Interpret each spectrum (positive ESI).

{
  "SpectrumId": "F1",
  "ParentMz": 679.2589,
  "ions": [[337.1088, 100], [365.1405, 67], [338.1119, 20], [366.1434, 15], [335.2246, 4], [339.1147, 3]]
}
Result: Tentative formulas, best first: C33H43O15+ 0.33; C28H43N2O17+ 0.10; C31H44NaO15+ 0.09. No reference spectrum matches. RT 6.6 min.

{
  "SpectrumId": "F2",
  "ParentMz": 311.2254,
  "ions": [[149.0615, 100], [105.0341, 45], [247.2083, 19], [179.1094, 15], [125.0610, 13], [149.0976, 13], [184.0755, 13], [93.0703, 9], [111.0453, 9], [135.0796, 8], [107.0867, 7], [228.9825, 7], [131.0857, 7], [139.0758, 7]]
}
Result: Likely formula C18H30O4 ([M+H]+, ion C18H31O4+). This scan alone may not settle the call. RT 6.5 min.
Annotated peaks: 93.0703 = C7H9+; 105.0341 = C7H5O+; 107.0867 = C8H11+; 111.0453 = C6H7O2+; 125.0610 = C7H9O2+ (C11H22O2 lost); 131.0857 = C10H11+ (C8H20O4 lost); 135.0796 = C9H11O+ (C9H20O3 lost); 139.0758 = C8H11O2+ (C10H20O2 lost); 149.0615 = C9H9O2+ (C9H22O2 lost); 149.0976 = C10H13O+ (C8H18O3 lost); 179.1094 = C11H15O2+ (C7H16O2 lost); 247.2083 = C17H27O+ (CH2O2 + H2O lost)

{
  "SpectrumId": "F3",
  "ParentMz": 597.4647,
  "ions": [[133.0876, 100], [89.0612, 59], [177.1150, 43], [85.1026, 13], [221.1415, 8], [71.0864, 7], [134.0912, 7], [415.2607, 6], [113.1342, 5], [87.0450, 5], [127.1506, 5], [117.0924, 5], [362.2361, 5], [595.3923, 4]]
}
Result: Likely formula C31H64O10 ([M+H]+, ion C31H65O10+). Likely class: Organooxygen compounds. This scan alone may not settle the call. RT 7.3 min.
Annotated peaks: 71.0864 = C5H11+; 85.1026 = C6H13+; 87.0450 = C4H7O2+; 89.0612 = C4H9O2+; 113.1342 = C8H17+; 117.0924 = C6H13O2+; 133.0876 = C6H13O3+; 177.1150 = C8H17O4+; 221.1415 = C10H21O5+
Chance of each structure for C31H64O10 [M+H]+: 0.21 CCCCCCCCCCCCCOCCOCCOCCOCCOCCOCCOCCOCCOCCO; 0.03 CC(C)CCCCCCCCCCOCCOCCOCCOCCOCCOCCOCCOCCOCCO; 0.03 CCCCCCCCCCC(C)COCCOCCOCCOCCOCCOCCOCCOCCOCCO; 0.73 something else

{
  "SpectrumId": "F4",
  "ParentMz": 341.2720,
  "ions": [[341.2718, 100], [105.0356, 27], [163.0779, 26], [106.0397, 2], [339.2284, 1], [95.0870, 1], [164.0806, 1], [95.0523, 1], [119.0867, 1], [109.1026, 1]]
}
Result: Tentative formulas, best first: C20H37O4+ 0.51. Top candidate: [M+H]+ of C20H36O4. If C20H37O4+: assigned ions: 163.0779 C10H11O2+, 105.0356 C7H5O+, 95.0870 C7H11+. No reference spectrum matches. RT 7.0 min.

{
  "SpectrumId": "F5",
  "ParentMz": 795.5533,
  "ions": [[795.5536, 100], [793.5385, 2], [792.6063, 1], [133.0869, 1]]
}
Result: Best ion formula, uncertain: C39H80NaO14+. Another ion of the same compound would help confirm this. RT 7.2 min.

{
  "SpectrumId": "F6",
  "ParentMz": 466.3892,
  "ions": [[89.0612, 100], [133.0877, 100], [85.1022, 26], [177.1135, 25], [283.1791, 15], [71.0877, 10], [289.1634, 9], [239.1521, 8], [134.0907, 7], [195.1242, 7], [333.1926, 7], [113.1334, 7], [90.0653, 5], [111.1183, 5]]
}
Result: Small ions: 113.1334 C8H17+, 89.0612 C4H9O2+, 85.1022 C6H13+, 71.0877 C5H11+. No formula scored well. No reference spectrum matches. RT 7.3 min.

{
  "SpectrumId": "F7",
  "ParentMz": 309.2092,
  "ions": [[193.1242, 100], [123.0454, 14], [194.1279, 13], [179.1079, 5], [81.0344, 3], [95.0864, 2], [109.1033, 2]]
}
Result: Likely formula C18H28O4 ([M+H]+, ion C18H29O4+). RT 6.4 min.
Annotated peaks: 123.0454 = C7H7O2+ (C11H22O2 lost); 179.1079 = C11H15O2+ (C7H14O2 lost); 193.1242 = C12H17O2+ (C6H12O2 lost)

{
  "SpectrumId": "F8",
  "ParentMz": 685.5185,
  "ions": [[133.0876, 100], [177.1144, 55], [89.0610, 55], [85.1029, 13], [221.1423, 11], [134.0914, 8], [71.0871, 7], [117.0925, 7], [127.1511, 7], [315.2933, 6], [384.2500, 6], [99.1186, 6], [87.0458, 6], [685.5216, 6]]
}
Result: [M+H]+ of C35H72O12; a weak lead is CCCCCCCCCCCCCOCCOCCOCCOCCOCCOCCOCCOCCOCCOCCOCCO or something close to it. Likely class: Organooxygen compounds. RT 7.3 min.
Annotated peaks: 71.0871 = C5H11+; 85.1029 = C6H13+; 87.0458 = C4H7O2+; 89.0610 = C4H9O2+; 99.1186 = C7H15+; 117.0925 = C6H13O2+; 133.0876 = C6H13O3+; 177.1144 = C8H17O4+; 315.2933 = C19H39O3+
Chance of each structure for C35H72O12 [M+H]+: 0.42 CCCCCCCCCCCCCOCCOCCOCCOCCOCCOCCOCCOCCOCCOCCOCCO; 0.05 CC(C)CCCCCCCCCCOCCOCCOCCOCCOCCOCCOCCOCCOCCOCCOCCO; 0.53 something else

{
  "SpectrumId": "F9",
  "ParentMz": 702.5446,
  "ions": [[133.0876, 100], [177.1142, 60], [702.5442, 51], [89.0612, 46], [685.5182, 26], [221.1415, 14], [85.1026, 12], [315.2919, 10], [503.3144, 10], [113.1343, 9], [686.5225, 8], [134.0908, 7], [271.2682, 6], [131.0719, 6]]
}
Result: [M+NH4]+ of C35H72O12; a weak lead is CCCCCCCCCCCCCOCCOCCOCCOCCOCCOCCOCCOCCOCCOCCOCCO or something close to it. Likely class: Organooxygen compounds. RT 7.2 min.
Annotated peaks: 85.1026 = C6H13+; 89.0612 = C4H9O2+; 113.1343 = C8H17+; 131.0719 = C6H11O3+; 133.0876 = C6H13O3+; 177.1142 = C8H17O4+; 315.2919 = C19H39O3+; 503.3144 = C22H47O12+ (C13H29N lost); 685.5182 = C35H73O12+ (NH3 lost); 702.5442 = C35H76NO12+ precursor
Chance of each structure for C35H72O12 [M+NH4]+: 0.41 CCCCCCCCCCCCCOCCOCCOCCOCCOCCOCCOCCOCCOCCOCCOCCO; 0.07 CC(C)CCCCCCCCCCOCCOCCOCCOCCOCCOCCOCCOCCOCCOCCOCCO; 0.52 something else

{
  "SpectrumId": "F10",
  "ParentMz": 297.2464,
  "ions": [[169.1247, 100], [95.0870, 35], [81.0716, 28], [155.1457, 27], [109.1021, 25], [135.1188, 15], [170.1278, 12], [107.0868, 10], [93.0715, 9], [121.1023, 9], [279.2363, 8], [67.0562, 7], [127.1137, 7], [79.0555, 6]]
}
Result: The ion is C18H33O3+. This scan alone may not settle the call. RT 7.0 min.
Annotated peaks: 67.0562 = C5H7+; 79.0555 = C6H7+; 81.0716 = C6H9+; 93.0715 = C7H9+; 95.0870 = C7H11+; 107.0868 = C8H11+ (C10H22O3 lost); 109.1021 = C8H13+ (C10H20O3 lost); 121.1023 = C9H13+ (C9H20O3 lost); 127.1137 = C8H15O+ (C10H18O2 lost); 135.1188 = C10H15+ (C8H18O3 lost); 169.1247 = C10H17O2+ (C8H16O lost); 279.2363 = C18H31O2+ (H2O lost)

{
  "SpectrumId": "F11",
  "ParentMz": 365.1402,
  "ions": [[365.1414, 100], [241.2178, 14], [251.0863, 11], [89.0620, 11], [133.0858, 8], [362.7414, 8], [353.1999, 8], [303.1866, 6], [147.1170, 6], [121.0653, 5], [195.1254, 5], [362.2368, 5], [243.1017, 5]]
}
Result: Best ion formula, uncertain: C20H22NaO5+. This scan alone may not settle the call. RT 7.1 min.
Annotated peaks: 121.0653 = C8H9O+; 147.1170 = C11H15+; 365.1414 = C20H22NaO5+ precursor
Chance of each structure for C20H22O5 [M+Na]+: 0.18 Di(propylene glycol) dibenzoate, CC(COCC(C)OC(=O)c1ccccc1)OC(=O)c1ccccc1; 0.13 2-(2-benzoyloxypropoxy)propyl benzoate, CC(COC(=O)c1ccccc1)OCC(C)OC(=O)c1ccccc1; 0.09 3-(3-benzoyloxypropoxy)propyl benzoate, O=C(OCCCOCCCOC(=O)c1ccccc1)c1ccccc1; 0.04 2-(1-benzoyloxypropan-2-yloxy)propyl benzoate, CC(COC(=O)c1ccccc1)OC(C)COC(=O)c1ccccc1; 0.56 something else

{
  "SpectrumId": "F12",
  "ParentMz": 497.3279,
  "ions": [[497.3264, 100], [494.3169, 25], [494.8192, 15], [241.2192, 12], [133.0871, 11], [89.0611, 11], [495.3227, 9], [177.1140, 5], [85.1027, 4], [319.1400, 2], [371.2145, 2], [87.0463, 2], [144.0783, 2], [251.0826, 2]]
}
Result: Small ions: 89.0611 C4H9O2+, 87.0463 C4H7O2+, 85.1027 C6H13+. No formula scored well. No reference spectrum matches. RT 7.2 min.

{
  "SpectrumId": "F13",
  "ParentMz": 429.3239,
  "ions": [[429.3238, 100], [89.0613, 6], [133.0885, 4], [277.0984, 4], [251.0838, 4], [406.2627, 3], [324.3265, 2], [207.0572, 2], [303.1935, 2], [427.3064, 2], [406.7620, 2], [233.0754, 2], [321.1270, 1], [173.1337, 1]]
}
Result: Small ions: 89.0613 C4H9O2+. No formula scored well. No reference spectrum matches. RT 7.2 min.

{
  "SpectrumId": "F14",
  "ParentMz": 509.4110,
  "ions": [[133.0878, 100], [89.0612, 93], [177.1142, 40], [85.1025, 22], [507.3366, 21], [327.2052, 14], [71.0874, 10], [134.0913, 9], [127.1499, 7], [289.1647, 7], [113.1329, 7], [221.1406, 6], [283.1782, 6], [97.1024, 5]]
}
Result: Likely formula C27H56O8 ([M+H]+, ion C27H57O8+). Likely class: Organooxygen compounds. This scan alone may not settle the call. RT 7.3 min.
Annotated peaks: 71.0874 = C5H11+; 85.1025 = C6H13+; 97.1024 = C7H13+; 113.1329 = C8H17+; 127.1499 = C9H19+; 283.1782 = C12H27O7+; 327.2052 = C14H31O8+ (C13H26 lost)
Chance of each structure for C27H56O8 [M+H]+: 0.10 CCCCCCCCCCCCCOCCOCCOCCOCCOCCOCCOCCO; 0.08 CC(C)CCCCCCCCCCOCCOCCOCCOCCOCCOCCOCCO; 0.82 something else

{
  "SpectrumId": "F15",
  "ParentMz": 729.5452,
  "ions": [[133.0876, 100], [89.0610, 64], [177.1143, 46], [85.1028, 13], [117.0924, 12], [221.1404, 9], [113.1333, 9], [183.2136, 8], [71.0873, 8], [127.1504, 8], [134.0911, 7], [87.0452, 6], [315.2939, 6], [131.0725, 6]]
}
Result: Best ion formula, uncertain: C37H77O13+. Another ion of the same compound would help confirm this. RT 7.3 min.
Annotated peaks: 71.0873 = C5H11+; 85.1028 = C6H13+; 87.0452 = C4H7O2+; 89.0610 = C4H9O2+; 113.1333 = C8H17+; 117.0924 = C6H13O2+; 127.1504 = C9H19+; 131.0725 = C6H11O3+; 133.0876 = C6H13O3+; 177.1143 = C8H17O4+; 183.2136 = C13H27+; 221.1404 = C10H21O5+; 315.2939 = C19H39O3+

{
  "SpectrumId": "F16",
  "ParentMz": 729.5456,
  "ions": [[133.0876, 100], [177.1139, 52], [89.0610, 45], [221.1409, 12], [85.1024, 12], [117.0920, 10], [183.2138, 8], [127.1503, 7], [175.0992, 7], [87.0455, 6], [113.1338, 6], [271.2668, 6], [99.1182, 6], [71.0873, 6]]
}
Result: Best ion formula, uncertain: C37H77O13+. Another ion of the same compound would help confirm this. RT 7.3 min.
Annotated peaks: 71.0873 = C5H11+; 85.1024 = C6H13+; 87.0455 = C4H7O2+; 89.0610 = C4H9O2+; 99.1182 = C7H15+; 113.1338 = C8H17+; 117.0920 = C6H13O2+; 127.1503 = C9H19+; 133.0876 = C6H13O3+; 175.0992 = C8H15O4+; 177.1139 = C8H17O4+; 221.1409 = C10H21O5+; 271.2668 = C17H35O2+

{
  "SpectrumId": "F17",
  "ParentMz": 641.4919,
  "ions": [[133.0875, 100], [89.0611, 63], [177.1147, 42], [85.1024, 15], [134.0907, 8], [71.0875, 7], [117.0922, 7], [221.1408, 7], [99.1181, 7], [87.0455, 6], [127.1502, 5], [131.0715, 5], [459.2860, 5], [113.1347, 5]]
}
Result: [M+H]+ of C33H68O11; a weak lead is C13-Alcohol-10-ethoxylate, CCCCCCCCCCCCCOCCOCCOCCOCCOCCOCCOCCOCCOCCOCCO or something close to it. Likely class: Organooxygen compounds. RT 7.3 min.
Annotated peaks: 71.0875 = C5H11+; 85.1024 = C6H13+; 87.0455 = C4H7O2+; 89.0611 = C4H9O2+; 99.1181 = C7H15+; 113.1347 = C8H17+; 117.0922 = C6H13O2+; 127.1502 = C9H19+; 131.0715 = C6H11O3+; 133.0875 = C6H13O3+; 177.1147 = C8H17O4+; 221.1408 = C10H21O5+; 459.2860 = C20H43O11+ (C13H26 lost)
Chance of each structure for C33H68O11 [M+H]+: 0.34 C13-Alcohol-10-ethoxylate, CCCCCCCCCCCCCOCCOCCOCCOCCOCCOCCOCCOCCOCCOCCO; 0.03 CC(C)CCCCCCCCCCOCCOCCOCCOCCOCCOCCOCCOCCOCCOCCO; 0.63 something else

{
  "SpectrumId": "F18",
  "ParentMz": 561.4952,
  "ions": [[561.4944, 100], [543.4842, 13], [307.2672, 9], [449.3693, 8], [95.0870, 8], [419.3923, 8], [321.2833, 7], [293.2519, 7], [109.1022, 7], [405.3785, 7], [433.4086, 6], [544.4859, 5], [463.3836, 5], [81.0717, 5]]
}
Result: Best ion formula, uncertain: C36H65O4+. Likely class: Fatty Acyls. RT 6.8 min.
Annotated peaks: 81.0717 = C6H9+; 95.0870 = C7H11+; 109.1022 = C8H13+; 293.2519 = C19H33O2+; 307.2672 = C20H35O2+; 321.2833 = C21H37O2+; 405.3785 = C27H49O2+ (C9H16O2 lost); 419.3923 = C28H51O2+ (C8H14O2 lost); 433.4086 = C29H53O2+ (C7H12O2 lost); 449.3693 = C28H49O4+ (C8H16 lost); 463.3836 = C29H51O4+ (C7H14 lost); 543.4842 = C36H63O3+ (H2O lost); 561.4944 = C36H65O4+ precursor

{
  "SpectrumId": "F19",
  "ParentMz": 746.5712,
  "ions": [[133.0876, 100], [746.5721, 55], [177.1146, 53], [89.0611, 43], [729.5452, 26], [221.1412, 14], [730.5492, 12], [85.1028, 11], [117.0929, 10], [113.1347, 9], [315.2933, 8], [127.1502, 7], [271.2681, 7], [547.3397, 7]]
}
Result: Neutral losses: NH3 to 729.5452. Small ions: 127.1502 C9H19+, 113.1347 C8H17+, 89.0611 C4H9O2+, 85.1028 C6H13+. No formula scored well. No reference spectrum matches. RT 7.2 min.

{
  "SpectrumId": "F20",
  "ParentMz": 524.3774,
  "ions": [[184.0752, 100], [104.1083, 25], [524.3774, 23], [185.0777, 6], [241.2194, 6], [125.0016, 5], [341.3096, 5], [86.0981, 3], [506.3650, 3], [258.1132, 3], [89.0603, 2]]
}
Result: The ion is C26H55NO7P+. Likely class: Glycerophospholipids. This scan alone may not settle the call. RT 7.1 min.
Annotated peaks: 104.1083 = C5H14NO+; 125.0016 = C2H6O4P+; 241.2194 = C15H29O2+; 524.3774 = C26H55NO7P+ precursor

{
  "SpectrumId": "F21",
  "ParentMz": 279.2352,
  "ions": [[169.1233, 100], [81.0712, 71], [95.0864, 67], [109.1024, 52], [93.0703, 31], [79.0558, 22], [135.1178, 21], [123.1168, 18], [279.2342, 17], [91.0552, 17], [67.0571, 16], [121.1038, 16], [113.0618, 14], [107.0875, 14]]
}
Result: Best ion formula, uncertain: C18H31O2+. This scan alone may not settle the call. RT 7.1 min.
Annotated peaks: 79.0558 = C6H7+; 81.0712 = C6H9+ (C12H22O2 lost); 91.0552 = C7H7+ (C11H24O2 lost); 93.0703 = C7H9+ (C11H22O2 lost); 95.0864 = C7H11+ (C11H20O2 lost); 107.0875 = C8H11+ (C10H20O2 lost); 109.1024 = C8H13+ (C10H18O2 lost); 113.0618 = C6H9O2+ (C12H22 lost); 123.1168 = C9H15+ (C9H16O2 lost); 135.1178 = C10H15+ (C8H16O2 lost); 169.1233 = C10H17O2+ (C8H14 lost); 279.2342 = C18H31O2+ precursor

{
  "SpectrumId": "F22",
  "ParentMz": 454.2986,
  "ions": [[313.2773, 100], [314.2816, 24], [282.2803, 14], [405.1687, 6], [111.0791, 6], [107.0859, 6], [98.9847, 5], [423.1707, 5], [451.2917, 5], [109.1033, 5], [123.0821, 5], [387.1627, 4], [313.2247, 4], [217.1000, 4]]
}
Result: Probably LPE 16:0, C21H44NO7P, as [M+H]+. RT 6.5 min.
Annotated peaks: 98.9847 = H4O4P+; 107.0859 = C8H11+; 109.1033 = C8H13+; 111.0791 = C7H11O+; 123.0821 = C8H11O+; 282.2803 = C18H36NO+ (C3H9O6P lost); 313.2773 = C19H37O3+ (C2H8NO4P lost)

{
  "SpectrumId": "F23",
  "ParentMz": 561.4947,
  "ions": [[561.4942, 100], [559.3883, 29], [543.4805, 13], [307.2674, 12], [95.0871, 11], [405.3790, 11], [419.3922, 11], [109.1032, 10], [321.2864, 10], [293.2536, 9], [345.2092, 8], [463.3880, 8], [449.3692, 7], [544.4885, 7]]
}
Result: Best ion formula, uncertain: C36H65O4+. Likely class: Fatty Acyls. RT 6.8 min.
Annotated peaks: 95.0871 = C7H11+; 109.1032 = C8H13+; 307.2674 = C20H35O2+; 405.3790 = C27H49O2+ (C9H16O2 lost); 419.3922 = C28H51O2+ (C8H14O2 lost); 449.3692 = C28H49O4+ (C8H16 lost); 543.4805 = C36H63O3+ (H2O lost); 561.4942 = C36H65O4+ precursor

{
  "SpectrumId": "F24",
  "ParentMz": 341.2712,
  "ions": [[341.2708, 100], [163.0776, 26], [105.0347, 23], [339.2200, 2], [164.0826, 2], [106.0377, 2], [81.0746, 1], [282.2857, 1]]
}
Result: Tentative formulas, best first: C20H37O4+ 0.51. Top candidate: [M+H]+ of C20H36O4. If C20H37O4+: assigned ions: 163.0776 C10H11O2+, 105.0347 C7H5O+. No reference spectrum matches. RT 7.0 min.

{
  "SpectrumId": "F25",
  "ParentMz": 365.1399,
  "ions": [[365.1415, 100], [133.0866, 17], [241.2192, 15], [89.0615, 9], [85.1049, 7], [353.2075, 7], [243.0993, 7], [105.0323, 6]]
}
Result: Likely formula C20H22O5 ([M+Na]+, ion C20H22NaO5+). Likely class: Benzene and substituted derivatives. This scan alone may not settle the call. RT 7.1 min.
Annotated peaks: 243.0993 = C13H16NaO3+ (C7H6O2 lost); 365.1415 = C20H22NaO5+ precursor
Chance of each structure for C20H22O5 [M+Na]+: 0.20 Di(propylene glycol) dibenzoate, CC(COCC(C)OC(=O)c1ccccc1)OC(=O)c1ccccc1; 0.11 2-(2-benzoyloxypropoxy)propyl benzoate, CC(COC(=O)c1ccccc1)OCC(C)OC(=O)c1ccccc1; 0.08 3-(3-benzoyloxypropoxy)propyl benzoate, O=C(OCCCOCCCOC(=O)c1ccccc1)c1ccccc1; 0.61 something else

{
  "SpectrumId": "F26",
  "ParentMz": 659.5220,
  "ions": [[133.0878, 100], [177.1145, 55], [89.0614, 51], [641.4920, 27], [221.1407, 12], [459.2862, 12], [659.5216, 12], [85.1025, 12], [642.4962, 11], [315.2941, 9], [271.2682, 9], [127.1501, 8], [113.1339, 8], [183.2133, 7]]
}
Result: Small ions: 127.1501 C9H19+, 113.1339 C8H17+, 89.0614 C4H9O2+, 85.1025 C6H13+. No formula scored well. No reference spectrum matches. RT 7.3 min.

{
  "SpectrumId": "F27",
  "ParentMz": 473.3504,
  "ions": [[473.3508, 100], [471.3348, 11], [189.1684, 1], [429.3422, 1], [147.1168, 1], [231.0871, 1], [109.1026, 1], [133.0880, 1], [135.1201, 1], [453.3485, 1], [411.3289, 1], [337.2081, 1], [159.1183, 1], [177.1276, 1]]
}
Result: Best ion formula, uncertain: C26H49O7+. RT 6.9 min.

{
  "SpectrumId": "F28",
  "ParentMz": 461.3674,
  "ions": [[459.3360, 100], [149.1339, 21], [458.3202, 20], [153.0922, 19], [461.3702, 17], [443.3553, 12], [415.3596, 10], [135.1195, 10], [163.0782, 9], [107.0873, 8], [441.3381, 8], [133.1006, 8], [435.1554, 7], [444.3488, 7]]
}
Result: Neutral losses: H2O to 443.3553. Small ions: 149.1339 C11H17+, 107.0873 C8H11+. No formula scored well. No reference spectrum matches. RT 6.9 min.

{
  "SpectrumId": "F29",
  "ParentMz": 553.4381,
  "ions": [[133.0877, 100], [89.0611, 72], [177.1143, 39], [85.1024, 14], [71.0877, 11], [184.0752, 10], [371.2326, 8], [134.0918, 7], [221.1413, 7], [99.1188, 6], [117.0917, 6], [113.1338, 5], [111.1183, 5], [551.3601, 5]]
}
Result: Likely formula C29H60O9 ([M+H]+, ion C29H61O9+). Likely class: Organooxygen compounds. This scan alone may not settle the call. RT 7.3 min.
Annotated peaks: 71.0877 = C5H11+; 85.1024 = C6H13+; 89.0611 = C4H9O2+; 99.1188 = C7H15+; 111.1183 = C8H15+; 113.1338 = C8H17+; 117.0917 = C6H13O2+; 133.0877 = C6H13O3+; 177.1143 = C8H17O4+; 221.1413 = C10H21O5+; 371.2326 = C16H35O9+ (C13H26 lost)
Chance of each structure for C29H60O9 [M+H]+: 0.19 CCCCCCCCCCCCCOCCOCCOCCOCCOCCOCCOCCOCCO; 0.81 something else

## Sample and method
Organism: Homo sapiens
Acquired on: maXis
Preparation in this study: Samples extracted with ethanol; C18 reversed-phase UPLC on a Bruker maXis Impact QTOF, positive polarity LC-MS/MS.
Material: oral cavity swab
Clinical group: healthy late preterm infant
Method: C18 RP-UPLC maXis Impact positive mode
